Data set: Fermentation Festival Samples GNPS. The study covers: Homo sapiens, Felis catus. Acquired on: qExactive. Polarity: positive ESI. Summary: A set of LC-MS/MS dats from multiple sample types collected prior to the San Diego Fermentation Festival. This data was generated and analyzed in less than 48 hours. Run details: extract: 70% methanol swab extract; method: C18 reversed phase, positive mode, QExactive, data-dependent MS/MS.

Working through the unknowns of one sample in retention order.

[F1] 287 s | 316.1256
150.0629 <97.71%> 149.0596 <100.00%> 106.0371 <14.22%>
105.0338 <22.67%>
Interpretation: Tentatively Diethylene glycol dibenzoate, O=C(OCCOCCOC(=O)c1ccccc1)c1ccccc1 or a related isomer (C18H18O5, [M+H]+). What was isolated is the M+1 isotope of that ion. Estimated probability 0.62.

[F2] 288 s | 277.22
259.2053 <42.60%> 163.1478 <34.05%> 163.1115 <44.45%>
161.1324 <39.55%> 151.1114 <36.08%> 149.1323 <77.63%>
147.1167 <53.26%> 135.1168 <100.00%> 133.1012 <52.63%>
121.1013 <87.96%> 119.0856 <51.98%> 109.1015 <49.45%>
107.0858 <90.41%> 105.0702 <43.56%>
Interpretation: Formula: undetermined. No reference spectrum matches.

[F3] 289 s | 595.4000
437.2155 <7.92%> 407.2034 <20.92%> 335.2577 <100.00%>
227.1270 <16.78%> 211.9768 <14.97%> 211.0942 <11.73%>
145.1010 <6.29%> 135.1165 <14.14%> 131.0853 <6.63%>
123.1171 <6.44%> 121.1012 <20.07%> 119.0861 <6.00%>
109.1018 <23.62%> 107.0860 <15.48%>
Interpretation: Fragments with one fitting formula: 135.1165 C10H15+, 131.0853 C10H11+, 123.1171 C9H15+, 109.1018 C8H13+, 107.0860 C8H11+. Formula: undetermined. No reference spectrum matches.

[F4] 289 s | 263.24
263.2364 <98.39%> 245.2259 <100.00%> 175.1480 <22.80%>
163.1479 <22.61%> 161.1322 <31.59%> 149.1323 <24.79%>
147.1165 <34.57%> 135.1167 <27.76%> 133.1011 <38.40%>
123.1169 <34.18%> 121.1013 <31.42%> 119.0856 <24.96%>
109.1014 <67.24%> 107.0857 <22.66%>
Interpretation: Formula: undetermined. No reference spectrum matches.

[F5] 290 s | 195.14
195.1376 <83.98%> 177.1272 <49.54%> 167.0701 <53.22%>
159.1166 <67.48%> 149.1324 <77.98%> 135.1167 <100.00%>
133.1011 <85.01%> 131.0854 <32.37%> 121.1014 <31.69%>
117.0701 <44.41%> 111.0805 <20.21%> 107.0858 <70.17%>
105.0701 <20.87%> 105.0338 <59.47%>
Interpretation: Fragments with one fitting formula: 111.0805 C7H11O+, 107.0858 C8H11+, 105.0701 C8H9+. Formula: undetermined. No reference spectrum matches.

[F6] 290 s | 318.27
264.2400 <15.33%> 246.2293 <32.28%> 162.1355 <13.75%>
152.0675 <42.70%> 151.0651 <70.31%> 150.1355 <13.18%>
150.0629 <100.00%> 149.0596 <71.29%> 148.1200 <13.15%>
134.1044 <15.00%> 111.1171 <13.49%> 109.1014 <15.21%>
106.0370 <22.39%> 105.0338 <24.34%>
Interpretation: Fragments with one fitting formula: 111.1171 C8H15+, 109.1014 C8H13+. Formula: undetermined. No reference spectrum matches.

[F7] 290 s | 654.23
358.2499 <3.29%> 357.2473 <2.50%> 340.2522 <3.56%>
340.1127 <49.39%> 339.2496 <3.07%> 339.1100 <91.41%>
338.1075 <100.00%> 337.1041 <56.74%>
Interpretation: Formula: undetermined. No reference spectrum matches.

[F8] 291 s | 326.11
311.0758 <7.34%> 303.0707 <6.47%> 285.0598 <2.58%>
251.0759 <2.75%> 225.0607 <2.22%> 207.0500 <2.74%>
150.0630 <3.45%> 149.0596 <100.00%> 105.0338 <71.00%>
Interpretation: Formula: undetermined. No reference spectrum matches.

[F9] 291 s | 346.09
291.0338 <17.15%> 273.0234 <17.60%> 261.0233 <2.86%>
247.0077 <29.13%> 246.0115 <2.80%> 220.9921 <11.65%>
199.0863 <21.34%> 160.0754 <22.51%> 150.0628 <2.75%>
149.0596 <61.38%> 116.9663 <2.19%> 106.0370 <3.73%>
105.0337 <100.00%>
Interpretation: Formula: undetermined. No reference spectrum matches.

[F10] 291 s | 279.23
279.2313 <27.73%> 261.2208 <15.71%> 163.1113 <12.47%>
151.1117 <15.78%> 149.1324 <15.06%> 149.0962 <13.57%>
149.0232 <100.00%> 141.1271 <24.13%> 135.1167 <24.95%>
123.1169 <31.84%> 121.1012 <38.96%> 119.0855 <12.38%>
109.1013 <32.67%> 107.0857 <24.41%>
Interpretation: Fragments with one fitting formula: 151.1117 C10H15O+, 141.1271 C9H17O+, 135.1167 C10H15+, 123.1169 C9H15+, 107.0857 C8H11+. Formula: undetermined. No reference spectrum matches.

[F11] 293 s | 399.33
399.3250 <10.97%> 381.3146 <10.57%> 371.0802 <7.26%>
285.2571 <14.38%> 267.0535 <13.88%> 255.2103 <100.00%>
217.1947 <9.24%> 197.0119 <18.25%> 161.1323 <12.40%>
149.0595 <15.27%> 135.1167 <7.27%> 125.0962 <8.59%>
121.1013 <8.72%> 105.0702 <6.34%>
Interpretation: Fragments with one fitting formula: 161.1323 C12H17+, 135.1167 C10H15+, 125.0962 C8H13O+, 105.0702 C8H9+. Formula: undetermined. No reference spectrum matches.

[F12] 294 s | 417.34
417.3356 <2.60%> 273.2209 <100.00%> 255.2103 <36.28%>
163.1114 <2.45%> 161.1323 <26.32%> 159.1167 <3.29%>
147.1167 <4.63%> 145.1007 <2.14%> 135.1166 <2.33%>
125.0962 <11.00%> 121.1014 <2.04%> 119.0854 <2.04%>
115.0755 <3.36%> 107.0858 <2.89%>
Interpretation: Fragments with one fitting formula: 161.1323 C12H17+, 125.0962 C8H13O+. Formula: undetermined. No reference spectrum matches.

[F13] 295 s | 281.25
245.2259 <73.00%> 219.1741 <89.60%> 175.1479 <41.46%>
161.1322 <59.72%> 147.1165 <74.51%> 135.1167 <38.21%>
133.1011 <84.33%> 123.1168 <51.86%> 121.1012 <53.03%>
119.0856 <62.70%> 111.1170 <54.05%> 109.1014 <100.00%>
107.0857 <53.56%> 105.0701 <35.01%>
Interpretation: Formula: undetermined. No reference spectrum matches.

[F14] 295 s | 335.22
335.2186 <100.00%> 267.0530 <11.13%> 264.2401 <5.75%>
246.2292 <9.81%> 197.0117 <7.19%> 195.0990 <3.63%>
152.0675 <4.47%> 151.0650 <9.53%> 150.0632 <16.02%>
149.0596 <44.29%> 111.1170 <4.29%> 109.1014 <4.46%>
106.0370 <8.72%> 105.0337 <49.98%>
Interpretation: Fragments with one fitting formula: 111.1170 C8H15+, 109.1014 C8H13+. Formula: undetermined. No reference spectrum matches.

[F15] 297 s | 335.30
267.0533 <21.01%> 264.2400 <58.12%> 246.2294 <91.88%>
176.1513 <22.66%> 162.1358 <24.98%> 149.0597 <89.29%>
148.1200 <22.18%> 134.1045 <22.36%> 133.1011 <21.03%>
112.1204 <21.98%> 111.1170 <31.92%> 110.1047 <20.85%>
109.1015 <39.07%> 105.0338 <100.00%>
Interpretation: Fragments with one fitting formula: 133.1011 C10H13+, 111.1170 C8H15+, 109.1015 C8H13+. Formula: undetermined. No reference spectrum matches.

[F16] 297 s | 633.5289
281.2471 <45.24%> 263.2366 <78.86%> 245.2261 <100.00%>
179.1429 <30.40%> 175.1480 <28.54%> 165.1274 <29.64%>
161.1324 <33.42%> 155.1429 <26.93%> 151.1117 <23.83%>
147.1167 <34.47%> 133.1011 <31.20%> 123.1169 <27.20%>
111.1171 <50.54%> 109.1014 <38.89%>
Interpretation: Fragments with one fitting formula: 161.1324 C12H17+, 147.1167 C11H15+, 133.1011 C10H13+, 111.1171 C8H15+, 109.1014 C8H13+. Formula: undetermined. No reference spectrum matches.

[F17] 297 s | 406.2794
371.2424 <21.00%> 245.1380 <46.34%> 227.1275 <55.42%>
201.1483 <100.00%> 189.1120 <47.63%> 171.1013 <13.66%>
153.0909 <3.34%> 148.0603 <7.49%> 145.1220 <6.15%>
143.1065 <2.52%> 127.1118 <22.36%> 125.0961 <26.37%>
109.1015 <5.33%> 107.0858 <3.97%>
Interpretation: Fragments with one fitting formula: 171.1013 C9H15O3+, 145.1220 C8H17O2+, 127.1118 C8H15O+, 125.0961 C8H13O+, 109.1015 C8H13+. Formula: undetermined. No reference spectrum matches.

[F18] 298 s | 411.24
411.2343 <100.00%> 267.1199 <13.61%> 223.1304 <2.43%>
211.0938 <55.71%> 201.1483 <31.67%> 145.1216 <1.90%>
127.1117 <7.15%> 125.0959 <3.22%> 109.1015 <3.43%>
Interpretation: Fragments with one fitting formula: 127.1117 C8H15O+, 125.0959 C8H13O+, 109.1015 C8H13+. Formula: undetermined. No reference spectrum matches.

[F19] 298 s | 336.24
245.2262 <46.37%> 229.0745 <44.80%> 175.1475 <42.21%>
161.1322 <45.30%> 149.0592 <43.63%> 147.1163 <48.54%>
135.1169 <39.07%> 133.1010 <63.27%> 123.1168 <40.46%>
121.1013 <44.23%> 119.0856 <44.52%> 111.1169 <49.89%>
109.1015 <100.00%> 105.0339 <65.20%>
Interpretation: Fragments with one fitting formula: 161.1322 C12H17+, 147.1163 C11H15+, 133.1010 C10H13+, 111.1169 C8H15+, 109.1015 C8H13+. Formula: undetermined. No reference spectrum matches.

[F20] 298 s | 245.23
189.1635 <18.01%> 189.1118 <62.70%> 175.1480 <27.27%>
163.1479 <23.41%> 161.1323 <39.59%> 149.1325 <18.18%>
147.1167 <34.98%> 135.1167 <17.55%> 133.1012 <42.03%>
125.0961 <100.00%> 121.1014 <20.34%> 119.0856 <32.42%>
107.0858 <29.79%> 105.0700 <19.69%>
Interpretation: Formula: undetermined. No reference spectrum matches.

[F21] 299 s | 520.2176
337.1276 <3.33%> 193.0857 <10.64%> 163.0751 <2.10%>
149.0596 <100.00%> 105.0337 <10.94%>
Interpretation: Formula: undetermined. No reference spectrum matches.

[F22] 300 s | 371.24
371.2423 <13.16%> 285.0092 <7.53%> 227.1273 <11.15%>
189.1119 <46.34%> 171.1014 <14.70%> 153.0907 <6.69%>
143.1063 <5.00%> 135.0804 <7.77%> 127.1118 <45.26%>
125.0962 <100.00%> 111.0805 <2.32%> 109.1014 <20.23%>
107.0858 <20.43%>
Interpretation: Fragments with one fitting formula: 171.1014 C9H15O3+, 127.1118 C8H15O+, 125.0962 C8H13O+, 109.1014 C8H13+, 107.0858 C8H11+. Formula: undetermined. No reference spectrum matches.

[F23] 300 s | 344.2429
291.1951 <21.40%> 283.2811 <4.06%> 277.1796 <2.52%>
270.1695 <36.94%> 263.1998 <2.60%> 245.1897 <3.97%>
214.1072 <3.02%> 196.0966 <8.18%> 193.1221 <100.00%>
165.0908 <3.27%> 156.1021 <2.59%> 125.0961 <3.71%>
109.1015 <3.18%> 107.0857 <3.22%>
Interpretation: Formula: undetermined. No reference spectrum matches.

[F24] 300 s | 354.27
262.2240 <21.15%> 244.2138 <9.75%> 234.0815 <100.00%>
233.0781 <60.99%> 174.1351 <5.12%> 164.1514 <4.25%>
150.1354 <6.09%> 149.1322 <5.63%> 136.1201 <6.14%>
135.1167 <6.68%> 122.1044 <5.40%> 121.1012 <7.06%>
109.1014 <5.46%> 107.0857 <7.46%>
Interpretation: Ion formula probably C21H37O4+. What was isolated is the M+1 isotope of that ion.

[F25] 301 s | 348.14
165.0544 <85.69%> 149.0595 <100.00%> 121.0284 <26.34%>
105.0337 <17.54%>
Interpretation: Formula: undetermined. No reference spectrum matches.

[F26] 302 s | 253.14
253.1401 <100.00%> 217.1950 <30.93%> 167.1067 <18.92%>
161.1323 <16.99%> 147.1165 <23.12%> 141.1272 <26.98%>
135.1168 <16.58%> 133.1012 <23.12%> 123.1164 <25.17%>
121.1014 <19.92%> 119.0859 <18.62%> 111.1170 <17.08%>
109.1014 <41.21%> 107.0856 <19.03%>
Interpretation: Fragments with one fitting formula: 141.1272 C9H17O+, 123.1164 C9H15+, 111.1170 C8H15+, 109.1014 C8H13+. Formula: undetermined. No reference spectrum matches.

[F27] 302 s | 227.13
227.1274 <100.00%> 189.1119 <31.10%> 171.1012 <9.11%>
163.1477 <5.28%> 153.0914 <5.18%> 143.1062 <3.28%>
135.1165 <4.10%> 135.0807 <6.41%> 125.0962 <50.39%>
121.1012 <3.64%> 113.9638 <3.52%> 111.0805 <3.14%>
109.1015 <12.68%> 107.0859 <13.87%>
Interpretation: Fragments with one fitting formula: 163.1477 C12H19+, 153.0914 C9H13O2+, 135.0807 C9H11O+, 109.1015 C8H13+, 107.0859 C8H11+. Formula: undetermined. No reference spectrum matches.

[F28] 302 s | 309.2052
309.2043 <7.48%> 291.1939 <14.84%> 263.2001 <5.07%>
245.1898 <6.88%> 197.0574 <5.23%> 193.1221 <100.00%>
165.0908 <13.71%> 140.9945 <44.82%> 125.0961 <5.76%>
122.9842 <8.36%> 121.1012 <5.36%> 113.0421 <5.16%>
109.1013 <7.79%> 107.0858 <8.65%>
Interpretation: Fragments with one fitting formula: 125.0961 C8H13O+, 109.1013 C8H13+, 107.0858 C8H11+. Formula: undetermined. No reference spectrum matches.

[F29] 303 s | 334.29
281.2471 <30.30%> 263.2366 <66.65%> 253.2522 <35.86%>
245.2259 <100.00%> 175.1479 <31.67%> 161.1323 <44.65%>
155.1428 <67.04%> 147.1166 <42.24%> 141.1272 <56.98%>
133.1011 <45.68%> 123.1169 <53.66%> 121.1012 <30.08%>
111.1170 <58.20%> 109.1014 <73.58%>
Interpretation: Fragments with one fitting formula: 133.1011 C10H13+, 123.1169 C9H15+, 111.1170 C8H15+, 109.1014 C8H13+. Formula: undetermined. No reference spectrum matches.
